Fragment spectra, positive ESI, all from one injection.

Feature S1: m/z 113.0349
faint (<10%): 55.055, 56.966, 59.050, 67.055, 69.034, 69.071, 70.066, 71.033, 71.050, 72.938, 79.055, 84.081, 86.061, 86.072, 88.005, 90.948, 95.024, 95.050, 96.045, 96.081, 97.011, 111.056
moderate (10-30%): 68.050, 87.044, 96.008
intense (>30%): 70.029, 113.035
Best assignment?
Tentatively Uracil, O=c1cc[nH]c(=O)[nH]1 (C4H4N2O2, [M+H]+). Likely class: Diazines. It comes off at 118 s.
Peak formulas, by exact mass: 70.029 C3H4NO+ loss of HNCO; 95.024 C4H3N2O+ loss of H2O; 96.008 C4H2NO2+ loss of NH3; 113.035 C4H5N2O2+ precursor
Structure candidates for C4H4N2O2 [M+H]+, most likely first: Uracil, O=c1cc[nH]c(=O)[nH]1: 0.57; not listed: 0.43

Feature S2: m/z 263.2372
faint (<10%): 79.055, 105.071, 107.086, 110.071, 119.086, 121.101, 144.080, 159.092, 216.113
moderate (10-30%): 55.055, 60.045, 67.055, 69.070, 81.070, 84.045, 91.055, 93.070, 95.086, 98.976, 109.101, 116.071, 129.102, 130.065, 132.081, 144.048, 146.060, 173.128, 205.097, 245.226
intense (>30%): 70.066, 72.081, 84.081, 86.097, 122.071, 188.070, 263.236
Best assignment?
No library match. Formula: undetermined. Small ions: 121.101 C9H13+, 119.086 C9H11+, 109.101 C8H13+, 107.086 C8H11+, 105.071 C8H9+, 95.086 C7H11+, 93.070 C7H9+, 91.055 C7H7+, 81.070 C6H9+, 79.055 C6H7+, 69.070 C5H9+, 67.055 C5H7+, 60.045 C2H6NO+, 55.055 C4H7+. It comes off at 122 s.

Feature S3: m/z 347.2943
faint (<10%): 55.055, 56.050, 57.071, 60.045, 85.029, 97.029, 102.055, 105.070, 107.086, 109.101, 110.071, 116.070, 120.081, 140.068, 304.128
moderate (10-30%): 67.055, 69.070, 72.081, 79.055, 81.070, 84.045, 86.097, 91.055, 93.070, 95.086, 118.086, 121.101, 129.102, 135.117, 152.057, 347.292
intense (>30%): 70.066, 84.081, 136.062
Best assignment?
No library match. Formula: undetermined. Small ions: 135.117 C10H15+, 121.101 C9H13+, 120.081 C8H10N+, 118.086 C5H12NO2+, 110.071 C5H8N3+, 109.101 C8H13+, 107.086 C8H11+, 97.029 C5H5O2+, 95.086 C7H11+, 93.070 C7H9+, 91.055 C7H7+, 86.097 C5H12N+, 85.029 C4H5O2+, 84.081 C5H10N+, 84.045 C4H6NO+, 81.070 C6H9+, 79.055 C6H7+, 72.081 C4H10N+, 70.066 C4H8N+, 69.070 C5H9+, 67.055 C5H7+, 55.055 C4H7+. Possible markers: 86.097 (leucine or isoleucine immonium), 84.081 (lysine or pipecolate immonium), 84.045 (glutamate or glutamine fragment). It comes off at 117 s.

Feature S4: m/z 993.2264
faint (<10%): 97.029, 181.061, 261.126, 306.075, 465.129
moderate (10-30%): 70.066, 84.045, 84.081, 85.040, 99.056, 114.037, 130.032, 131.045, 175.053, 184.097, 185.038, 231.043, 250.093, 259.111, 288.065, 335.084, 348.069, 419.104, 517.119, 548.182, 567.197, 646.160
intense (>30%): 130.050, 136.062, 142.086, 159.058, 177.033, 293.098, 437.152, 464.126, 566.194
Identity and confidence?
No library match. Formula: undetermined. Small ions: 130.050 C5H8NO3+, 99.056 C4H7N2O+, 97.029 C5H5O2+, 85.040 C3H5N2O+, 84.081 C5H10N+, 84.045 C4H6NO+, 70.066 C4H8N+. Possible markers: 84.045 (glutamate or glutamine fragment). It comes off at 124 s.

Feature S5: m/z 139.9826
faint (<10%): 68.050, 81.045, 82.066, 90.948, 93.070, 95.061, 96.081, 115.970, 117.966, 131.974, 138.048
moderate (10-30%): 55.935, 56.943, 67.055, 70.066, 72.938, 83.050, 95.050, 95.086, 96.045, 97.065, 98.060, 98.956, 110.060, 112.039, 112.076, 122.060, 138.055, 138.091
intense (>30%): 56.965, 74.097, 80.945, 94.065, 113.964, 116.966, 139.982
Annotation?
Likely inorganic or metal-containing ion. This scan alone may not settle the call. It comes off at 123 s.

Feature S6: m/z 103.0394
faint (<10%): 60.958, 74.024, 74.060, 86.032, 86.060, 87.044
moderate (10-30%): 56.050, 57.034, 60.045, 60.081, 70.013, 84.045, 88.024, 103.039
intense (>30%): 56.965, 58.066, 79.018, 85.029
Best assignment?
Likely formula C4H6O3 ([M+H]+, ion C4H7O3+). Some main peaks are unassigned, so the spectrum may be mixed. It comes off at 117 s.

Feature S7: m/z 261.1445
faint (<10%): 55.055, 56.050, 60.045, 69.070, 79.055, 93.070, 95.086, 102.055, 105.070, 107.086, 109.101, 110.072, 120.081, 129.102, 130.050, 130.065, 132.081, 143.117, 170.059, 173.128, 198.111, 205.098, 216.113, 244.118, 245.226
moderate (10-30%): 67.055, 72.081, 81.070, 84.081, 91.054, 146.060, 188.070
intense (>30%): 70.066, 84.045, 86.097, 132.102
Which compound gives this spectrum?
Tentatively gamma-Glutamylleucine, CC(C)CC(NC(=O)CCC(N)C(=O)O)C(=O)O or a related isomer (C11H20N2O5, [M+H]+). Likely class: Carboxylic acids and derivatives. It comes off at 120 s.
Peak formulas, by exact mass: 55.055 C4H7+; 56.050 C3H6N+; 60.045 C2H6NO+; 67.055 C5H7+ loss of C6H14N2O5; 69.070 C5H9+ loss of C6H12N2O5; 70.066 C4H8N+ loss of C7H13NO5; 72.081 C4H10N+ loss of C7H11NO5; 79.055 C6H7+ loss of C5H14N2O5; 81.070 C6H9+ loss of C5H12N2O5; 84.045 C4H6NO+ loss of C7H15NO4; 84.081 C5H10N+ loss of C6H11NO5; 86.097 C5H12N+ loss of C6H9NO5; 91.054 C7H7+ loss of C4H14N2O5; 93.070 C7H9+ loss of C4H12N2O5; 95.086 C7H11+ loss of C4H10N2O5; 102.055 C4H8NO2+ loss of C7H13NO3; 105.070 C8H9+ loss of C3H12N2O5; 107.086 C8H11+ loss of C3H10N2O5; 109.101 C8H13+ loss of C3H8N2O5; 120.081 C8H10N+ loss of C3H11NO5; 129.102 C6H13N2O+ loss of C5H8O4; 130.050 C5H8NO3+ loss of C6H13NO2; 130.065 C9H8N+ loss of C2H13NO5; 132.081 C9H10N+ loss of C2H11NO5; 132.102 C6H14NO2+ loss of C5H7NO3; 143.117 C7H15N2O+ loss of C4H6O4; 146.060 C9H8NO+ loss of C2H13NO4; 173.128 C8H17N2O2+ loss of C3H4O3; 244.118 C11H18NO5+ loss of NH3
Structure candidates for C11H20N2O5 [M+H]+, most likely first: gamma-Glutamylleucine, CC(C)CC(NC(=O)CCC(N)C(=O)O)C(=O)O: 0.21; gamma-Glu-Ile, CCC(C)C(NC(=O)CCC(N)C(=O)O)C(=O)O: 0.17; 2-[[(4S)-4-amino-4-carboxybutanoyl]amino]hexanoic acid, CCCCC(NC(=O)CCC(N)C(=O)O)C(=O)O: 0.03; not listed: 0.59

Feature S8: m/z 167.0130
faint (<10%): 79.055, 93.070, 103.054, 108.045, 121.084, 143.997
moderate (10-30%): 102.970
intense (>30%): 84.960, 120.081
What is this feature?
Reads as calcium adduct ion (CaC5H7N2O2+). It comes off at 119 s.

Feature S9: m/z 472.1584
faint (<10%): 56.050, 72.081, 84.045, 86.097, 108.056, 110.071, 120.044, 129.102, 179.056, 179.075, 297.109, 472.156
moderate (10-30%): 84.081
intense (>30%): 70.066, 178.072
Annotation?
Tentatively 10-Formyldihydrofolate, Nc1nc2c(c(=O)[nH]1)N=C(CN(C=O)c1ccc(C(=O)NC(CCC(=O)O)C(=O)O)cc1)CN2 (C20H21N7O7, [M+H]+). Likely class: Carboxylic acids and derivatives. It comes off at 122 s.
Peak formulas, by exact mass: 70.066 C4H8N+; 72.081 C4H10N+; 84.045 C4H6NO+; 84.081 C5H10N+; 86.097 C5H12N+; 110.071 C5H8N3+; 120.044 C7H6NO+; 129.102 C6H13N2O+; 472.156 C20H22N7O7+ precursor
Structure candidates for C20H21N7O7 [M+H]+, most likely first: 10-Formyldihydrofolate, Nc1nc2c(c(=O)[nH]1)N=C(CN(C=O)c1ccc(C(=O)NC(CCC(=O)O)C(=O)O)cc1)CN2: 0.66; Nc1nc2c(c(=O)[nH]1)N=C(CNc1ccc(C(=O)NC(CCC(=O)OC=O)C(=O)O)cc1)CN2: 0.07; Nc1nc2c(c(=O)[nH]1)N(C=O)C(CNc1ccc(C(=O)NC(CCC(=O)O)C(=O)O)cc1)C=N2: 0.05; Nc1nc2c(c(=O)[nH]1)N=C(CNc1ccc(C(=O)N(C=O)C(CCC(=O)O)C(=O)O)cc1)CN2: 0.04; not listed: 0.18

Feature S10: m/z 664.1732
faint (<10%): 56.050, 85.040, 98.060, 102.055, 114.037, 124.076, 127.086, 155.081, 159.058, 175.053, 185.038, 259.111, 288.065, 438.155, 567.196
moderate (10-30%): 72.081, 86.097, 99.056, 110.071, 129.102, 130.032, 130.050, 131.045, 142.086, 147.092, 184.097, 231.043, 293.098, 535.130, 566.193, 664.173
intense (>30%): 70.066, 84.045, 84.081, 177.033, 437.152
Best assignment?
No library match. Formula: undetermined. Small ions: 147.092 C9H11N2+, 130.050 C5H8NO3+, 110.071 C5H8N3+, 102.055 C4H8NO2+, 99.056 C4H7N2O+, 98.060 C5H8NO+, 86.097 C5H12N+, 85.040 C3H5N2O+, 84.081 C5H10N+, 84.045 C4H6NO+, 72.081 C4H10N+, 70.066 C4H8N+, 56.050 C3H6N+. Possible markers: 110.071 (histidine immonium), 84.081 (lysine or pipecolate immonium), 84.045 (glutamate or glutamine fragment). It comes off at 125 s.

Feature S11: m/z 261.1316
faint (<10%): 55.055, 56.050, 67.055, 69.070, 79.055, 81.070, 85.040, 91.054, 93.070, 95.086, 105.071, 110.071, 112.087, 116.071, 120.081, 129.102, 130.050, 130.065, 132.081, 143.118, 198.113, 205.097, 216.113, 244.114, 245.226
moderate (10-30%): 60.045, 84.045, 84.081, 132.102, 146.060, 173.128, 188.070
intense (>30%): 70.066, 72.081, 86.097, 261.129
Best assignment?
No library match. Formula: undetermined. Small ions: 132.081 C9H10N+, 120.081 C8H10N+, 116.071 C5H10NO2+, 110.071 C5H8N3+, 105.071 C8H9+, 95.086 C7H11+, 93.070 C7H9+, 91.054 C7H7+, 86.097 C5H12N+, 84.081 C5H10N+, 84.045 C4H6NO+, 81.070 C6H9+, 72.081 C4H10N+, 70.066 C4H8N+, 69.070 C5H9+, 67.055 C5H7+, 60.045 C2H6NO+, 56.050 C3H6N+, 55.055 C4H7+. Possible markers: 86.097 (leucine or isoleucine immonium), 84.081 (lysine or pipecolate immonium), 84.045 (glutamate or glutamine fragment). It comes off at 122 s.

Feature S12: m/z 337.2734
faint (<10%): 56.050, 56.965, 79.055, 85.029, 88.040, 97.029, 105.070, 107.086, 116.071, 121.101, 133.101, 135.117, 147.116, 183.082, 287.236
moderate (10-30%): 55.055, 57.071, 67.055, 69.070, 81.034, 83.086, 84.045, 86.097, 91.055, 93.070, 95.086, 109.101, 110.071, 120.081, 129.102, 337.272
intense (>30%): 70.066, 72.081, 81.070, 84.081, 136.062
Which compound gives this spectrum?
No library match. Formula: undetermined. Small ions: 121.101 C9H13+, 120.081 C8H10N+, 116.071 C5H10NO2+, 110.071 C5H8N3+, 109.101 C8H13+, 107.086 C8H11+, 97.029 C5H5O2+, 95.086 C7H11+, 93.070 C7H9+, 91.055 C7H7+, 88.040 C3H6NO2+, 86.097 C5H12N+, 85.029 C4H5O2+, 84.081 C5H10N+, 84.045 C4H6NO+, 83.086 C6H11+, 81.070 C6H9+, 81.034 C5H5O+, 79.055 C6H7+, 72.081 C4H10N+, 70.066 C4H8N+, 69.070 C5H9+, 67.055 C5H7+, 57.071 C4H9+, 56.050 C3H6N+, 55.055 C4H7+. Possible markers: 120.081 (phenylalanine immonium), 110.071 (histidine immonium), 91.055 (benzyl or tropylium). It comes off at 117 s.

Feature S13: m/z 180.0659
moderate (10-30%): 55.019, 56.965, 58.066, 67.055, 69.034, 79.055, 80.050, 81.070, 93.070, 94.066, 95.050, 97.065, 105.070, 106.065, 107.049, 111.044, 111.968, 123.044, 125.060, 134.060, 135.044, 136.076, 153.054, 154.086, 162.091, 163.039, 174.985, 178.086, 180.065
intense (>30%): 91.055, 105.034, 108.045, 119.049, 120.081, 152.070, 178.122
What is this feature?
Likely formula C9H9NO3 ([M+H]+, ion C9H10NO3+). It comes off at 120 s.
Peak formulas, by exact mass: 55.019 C3H3O+ loss of C6H7NO2; 67.055 C5H7+ loss of C4H3NO3; 69.034 C4H5O+ loss of C5H5NO2; 79.055 C6H7+ loss of C3H3NO3; 80.050 C5H6N+ loss of C4H4O3; 81.070 C6H9+ loss of C3HNO3; 91.055 C7H7+ loss of C2H3NO3; 93.070 C7H9+ loss of C2HNO3; 94.066 C6H8N+ loss of C3H2O3; 95.050 C6H7O+ loss of C3H3NO2; 97.065 C6H9O+ loss of C3HNO2; 105.034 C7H5O+ loss of C2H5NO2; 105.070 C8H9+ loss of CHNO3; 106.065 C7H8N+ loss of C2H2O3; 107.049 C7H7O+ loss of C2H3NO2; 108.045 C6H6NO+ loss of C3H4O2; 111.044 C6H7O2+ loss of C3H3NO; 119.049 C8H7O+ loss of CH3NO2; 123.044 C7H7O2+ loss of C2H3NO; 125.060 C7H9O2+ loss of C2HNO; 134.060 C8H8NO+ loss of CH2O2; 135.044 C8H7O2+ loss of CH3NO; 136.076 C8H10NO+ loss of CO2; 152.070 C8H10NO2+ loss of CO; 153.054 C8H9O3+ loss of HCN; 163.039 C9H7O3+ loss of NH3; 180.065 C9H10NO3+ precursor

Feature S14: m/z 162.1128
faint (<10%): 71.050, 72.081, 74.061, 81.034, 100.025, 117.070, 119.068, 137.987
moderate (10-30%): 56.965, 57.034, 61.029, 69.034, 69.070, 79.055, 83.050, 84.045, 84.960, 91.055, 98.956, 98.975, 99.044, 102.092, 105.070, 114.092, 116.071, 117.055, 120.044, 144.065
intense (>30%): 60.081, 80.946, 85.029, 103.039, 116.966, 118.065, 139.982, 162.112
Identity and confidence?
Ion formula probably C7H16NO3+. This scan alone may not settle the call. It comes off at 123 s.

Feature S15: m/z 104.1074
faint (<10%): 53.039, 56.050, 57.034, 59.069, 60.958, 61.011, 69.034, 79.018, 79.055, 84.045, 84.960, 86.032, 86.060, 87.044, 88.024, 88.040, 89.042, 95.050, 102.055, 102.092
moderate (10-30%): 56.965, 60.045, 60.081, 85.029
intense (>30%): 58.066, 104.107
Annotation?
Ion formula probably C5H14NO+. It comes off at 118 s.
Peak formulas, by exact mass: 56.050 C3H6N+ loss of C2H8O; 57.034 C3H5O+ loss of C2H9N; 58.066 C3H8N+ loss of C2H6O; 60.045 C2H6NO+ loss of C3H8; 60.081 C3H10N+ loss of C2H4O; 104.107 C5H14NO+ precursor

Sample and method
Sample origin: Mus musculus
MS platform: Q Exactive Plus
Method: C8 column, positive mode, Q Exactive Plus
Health: acute Chagas disease
Treatment: infected, benznidazole
Material: liver
Time: 17 days after infection
Strain: C3H/HeJ
Title: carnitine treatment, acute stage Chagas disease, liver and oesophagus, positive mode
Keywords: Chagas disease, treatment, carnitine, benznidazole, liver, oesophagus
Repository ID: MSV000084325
